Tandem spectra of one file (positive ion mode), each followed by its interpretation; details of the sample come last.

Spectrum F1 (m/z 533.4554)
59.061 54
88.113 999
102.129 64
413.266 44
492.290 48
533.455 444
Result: Ion formula C32H62NaO4+; adduct and structure open. Another ion of the same compound would help confirm this. Some main peaks are unassigned, so the spectrum may be mixed. RT 504 s.

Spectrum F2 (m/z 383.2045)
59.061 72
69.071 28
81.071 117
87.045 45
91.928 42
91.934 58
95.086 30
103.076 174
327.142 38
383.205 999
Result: Likely Tributyl citrate, CCCCOC(=O)CC(O)(CC(=O)OCCCC)C(=O)OCCCC (C18H32O7, [M+Na]+). A better scan would help confirm this. Estimated probability 0.72. RT 506 s.
Chance of each structure for C18H32O7 [M+Na]+: 0.72 Tributyl citrate, CCCCOC(=O)CC(O)(CC(=O)OCCCC)C(=O)OCCCC | 0.28 other

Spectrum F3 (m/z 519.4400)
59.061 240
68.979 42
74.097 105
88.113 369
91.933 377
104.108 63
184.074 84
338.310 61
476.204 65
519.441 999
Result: Ion formula C31H60NaO4+; adduct and structure open. Another ion of the same compound would help confirm this. Some main peaks are unassigned, so the spectrum may be mixed. RT 506 s.

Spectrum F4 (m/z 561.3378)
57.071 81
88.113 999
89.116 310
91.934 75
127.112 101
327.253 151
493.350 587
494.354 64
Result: By mass alone: 88.113 C5H14N+, 57.071 C4H9+. RT 523 s.

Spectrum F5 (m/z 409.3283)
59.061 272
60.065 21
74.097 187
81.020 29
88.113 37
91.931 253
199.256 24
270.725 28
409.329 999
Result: By mass alone: 88.113 C5H14N+, 74.097 C4H12N+, 59.061 C2H7N2+. RT 519 s.

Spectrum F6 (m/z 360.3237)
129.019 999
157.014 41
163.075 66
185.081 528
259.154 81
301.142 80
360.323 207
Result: Ion formula C22H43NNaO+; adduct and structure open. Another ion of the same compound would help confirm this. RT 501 s.

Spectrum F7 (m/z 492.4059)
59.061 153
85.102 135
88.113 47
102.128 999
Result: Best ion formula, uncertain: C30H54NO4+. Estimated probability 0.65. RT 510 s.

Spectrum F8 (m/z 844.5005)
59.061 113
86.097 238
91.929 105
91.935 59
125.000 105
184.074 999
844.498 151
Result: By mass alone: 86.097 C5H12N+, 59.061 C2H7N2+. RT 519 s.

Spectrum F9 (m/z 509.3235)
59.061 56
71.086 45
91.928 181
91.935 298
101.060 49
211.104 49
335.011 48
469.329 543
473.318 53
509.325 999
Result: Best ion formula, uncertain: C27H50KO6+. RT 521 s.

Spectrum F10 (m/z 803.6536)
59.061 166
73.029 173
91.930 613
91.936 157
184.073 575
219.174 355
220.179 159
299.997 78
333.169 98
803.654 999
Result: By mass alone: 73.029 C3H5O2+, 59.061 C2H7N2+. RT 519 s.

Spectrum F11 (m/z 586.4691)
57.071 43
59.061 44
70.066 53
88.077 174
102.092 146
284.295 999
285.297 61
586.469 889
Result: By mass alone: 88.077 C4H10NO+, 70.066 C4H8N+. RT 521 s.

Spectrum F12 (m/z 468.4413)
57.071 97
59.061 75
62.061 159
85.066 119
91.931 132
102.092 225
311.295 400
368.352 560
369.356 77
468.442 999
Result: [M+H]+ of C29H57NO3; a weak lead is CCCCCCCCCCCCCCCCCC(=O)OCCN1C(C)(C)CC(O)CC1(C)C or something close to it. Class: Fatty Acyls. Estimated probability 0.70. RT 515 s.
Chance of each structure for C29H57NO3 [M+H]+: 0.70 CCCCCCCCCCCCCCCCCC(=O)OCCN1C(C)(C)CC(O)CC1(C)C | 0.30 other

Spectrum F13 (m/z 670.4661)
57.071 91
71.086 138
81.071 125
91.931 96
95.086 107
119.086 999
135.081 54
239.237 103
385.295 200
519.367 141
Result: C40H64NO7+; most likely C40H60O7 as [M+NH4]+. No structure assigned. Estimated probability 0.80. RT 519 s.

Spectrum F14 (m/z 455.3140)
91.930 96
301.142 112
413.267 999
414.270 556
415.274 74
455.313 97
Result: Best ion formula, uncertain: C27H44NaO4+. Estimated probability 0.58. RT 499 s.
Chance of each structure for C27H44O4 [M+Na]+: 0.29 1-O-hexadecyl 2-O-propan-2-yl benzene-1,2-dicarboxylate, CCCCCCCCCCCCCCCCOC(=O)c1ccccc1C(=O)OC(C)C | 0.71 other

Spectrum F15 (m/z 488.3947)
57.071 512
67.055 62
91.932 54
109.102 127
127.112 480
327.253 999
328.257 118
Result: Best ion formula, uncertain: C27H54NO6+. RT 515 s.

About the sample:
Sample origin: Homo sapiens
Mass spectrometer: Q-Exactive
Preparation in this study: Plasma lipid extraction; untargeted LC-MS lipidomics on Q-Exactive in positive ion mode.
Method: positive mode LC-MS, Q-Exactive
Clinical group: early-stage lung cancer
Material: plasma
Title: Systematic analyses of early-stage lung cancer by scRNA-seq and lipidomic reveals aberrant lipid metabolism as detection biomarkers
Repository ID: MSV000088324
